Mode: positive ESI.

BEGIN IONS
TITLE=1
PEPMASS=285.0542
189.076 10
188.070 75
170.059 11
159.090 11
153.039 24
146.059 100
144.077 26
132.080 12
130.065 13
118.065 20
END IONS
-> [M+H]+ of C11H12N2O5S, probably 3-(1H-indol-3-yl)-2-(sulfoamino)propanoic acid, O=C(O)C(Cc1c[nH]c2ccccc12)NS(=O)(=O)O. Elutes at 1.8 min.
Chance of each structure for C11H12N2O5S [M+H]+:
- 0.71 3-(1H-indol-3-yl)-2-(sulfoamino)propanoic acid, O=C(O)C(Cc1c[nH]c2ccccc12)NS(=O)(=O)O
- 0.29 not listed

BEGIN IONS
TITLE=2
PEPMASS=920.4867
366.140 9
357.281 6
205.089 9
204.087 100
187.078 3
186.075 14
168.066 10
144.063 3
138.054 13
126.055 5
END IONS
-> Best ion formula, uncertain: C44H74NO19+. This scan alone may not settle the call. Elutes at 5.3 min.

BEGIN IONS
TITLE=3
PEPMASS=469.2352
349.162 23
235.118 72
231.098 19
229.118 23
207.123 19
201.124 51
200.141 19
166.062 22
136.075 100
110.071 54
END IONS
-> No annotation. Elutes at 3.5 min.

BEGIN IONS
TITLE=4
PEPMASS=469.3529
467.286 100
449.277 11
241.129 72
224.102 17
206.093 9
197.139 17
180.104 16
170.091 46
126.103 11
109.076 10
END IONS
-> Small ions: 170.091 C7H12N3O2+, 109.076 C6H9N2+. Elutes at 4.4 min.

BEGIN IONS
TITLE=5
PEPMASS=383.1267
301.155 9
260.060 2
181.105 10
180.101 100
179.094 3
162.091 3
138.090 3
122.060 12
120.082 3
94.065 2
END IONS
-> Tentative formulas, best first: C17H23N2O6S+ (score 0.53, explains 85%). Top candidate: [M+H]+ of C17H22N2O6S. Small ions: 122.060 C7H8NO+. Elutes at 4.0 min.

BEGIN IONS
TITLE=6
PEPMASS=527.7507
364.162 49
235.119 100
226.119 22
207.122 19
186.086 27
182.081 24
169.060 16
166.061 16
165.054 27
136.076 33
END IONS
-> Small ions: 169.060 C7H9N2O3+. Elutes at 3.3 min.

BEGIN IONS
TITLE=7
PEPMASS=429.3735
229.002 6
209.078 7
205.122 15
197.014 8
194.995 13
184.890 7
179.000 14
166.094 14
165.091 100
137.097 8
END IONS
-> Tentative formulas, best first: C29H49O2+ (score 0.32, explains 32%). Elutes at 9.2 min.

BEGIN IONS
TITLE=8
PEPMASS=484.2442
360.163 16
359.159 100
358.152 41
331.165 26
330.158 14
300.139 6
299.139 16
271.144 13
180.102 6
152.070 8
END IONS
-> The ion is C26H34N3O6+. Likely class: Tetrapyrroles and derivatives. This scan alone may not settle the call. Elutes at 4.9 min.

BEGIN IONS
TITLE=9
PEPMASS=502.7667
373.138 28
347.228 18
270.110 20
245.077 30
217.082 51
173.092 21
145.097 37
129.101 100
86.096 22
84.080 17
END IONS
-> Small ions: 173.092 C7H13N2O3+, 86.096 C5H12N+, 84.080 C5H10N+. Elutes at 3.3 min.

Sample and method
Organism or sample type: Acinonyx jubatus
Instrument: maXis
Health: healthy
Treatment: diet change to new meat diet
Time: DAY 2
Material: feces
Method: C18 positive ESI maXis
Data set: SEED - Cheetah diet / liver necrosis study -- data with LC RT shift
